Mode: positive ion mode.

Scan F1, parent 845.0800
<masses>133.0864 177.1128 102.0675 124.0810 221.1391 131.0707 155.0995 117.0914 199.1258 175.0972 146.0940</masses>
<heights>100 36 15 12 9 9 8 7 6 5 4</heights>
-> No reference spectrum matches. Formula: undetermined. Fragments with one fitting formula: 133.0864 C6H13O3+, 131.0707 C6H11O3+, 117.0914 C6H13O2+. Retention 6.2 min.

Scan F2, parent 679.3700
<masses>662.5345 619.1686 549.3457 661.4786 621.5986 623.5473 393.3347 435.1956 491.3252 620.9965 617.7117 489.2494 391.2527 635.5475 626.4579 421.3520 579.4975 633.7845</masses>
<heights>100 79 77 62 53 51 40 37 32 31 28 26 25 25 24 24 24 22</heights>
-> Tentative composition C36H55O12+. Retention 12.3 min.

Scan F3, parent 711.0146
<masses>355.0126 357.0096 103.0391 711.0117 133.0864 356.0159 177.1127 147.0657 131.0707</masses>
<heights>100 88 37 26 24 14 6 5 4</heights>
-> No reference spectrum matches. Formula: undetermined. Fragments with one fitting formula: 147.0657 C6H11O4+, 133.0864 C6H13O3+, 103.0391 C4H7O3+. Retention 2.2 min.

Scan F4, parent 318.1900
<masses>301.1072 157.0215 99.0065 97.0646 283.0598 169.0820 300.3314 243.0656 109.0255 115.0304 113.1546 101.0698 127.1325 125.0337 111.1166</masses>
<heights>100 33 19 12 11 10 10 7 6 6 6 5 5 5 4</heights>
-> Ion formula C15H28NO6+; adduct and structure open. This scan alone may not settle the call. Some main peaks are unassigned, so the spectrum may be mixed. Retention 2.0 min.

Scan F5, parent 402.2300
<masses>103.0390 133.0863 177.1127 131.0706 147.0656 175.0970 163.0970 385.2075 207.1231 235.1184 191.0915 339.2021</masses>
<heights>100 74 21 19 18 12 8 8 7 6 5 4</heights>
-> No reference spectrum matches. Tentative formulas, best first: C20H36NO5S+ (score 0.13, explains 84%). Fragments with one fitting formula: 147.0656 C6H11O4+, 133.0863 C6H13O3+, 131.0706 C6H11O3+, 103.0390 C4H7O3+. Retention 2.3 min.

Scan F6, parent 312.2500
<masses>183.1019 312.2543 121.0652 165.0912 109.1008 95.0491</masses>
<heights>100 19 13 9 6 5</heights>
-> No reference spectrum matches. Formula: undetermined. Fragments with one fitting formula: 109.1008 C8H13+. Retention 6.6 min.

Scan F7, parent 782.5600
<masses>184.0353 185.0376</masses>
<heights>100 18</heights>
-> Tentative composition C44H79NO8P+. What was isolated is the M+2 isotope of that ion. Retention 16.8 min.

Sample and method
Mass spectrometer: LTQ Velos ETD
Method: LC-MS/MS lipidomics positive mode
Run type: pooled QC
Study: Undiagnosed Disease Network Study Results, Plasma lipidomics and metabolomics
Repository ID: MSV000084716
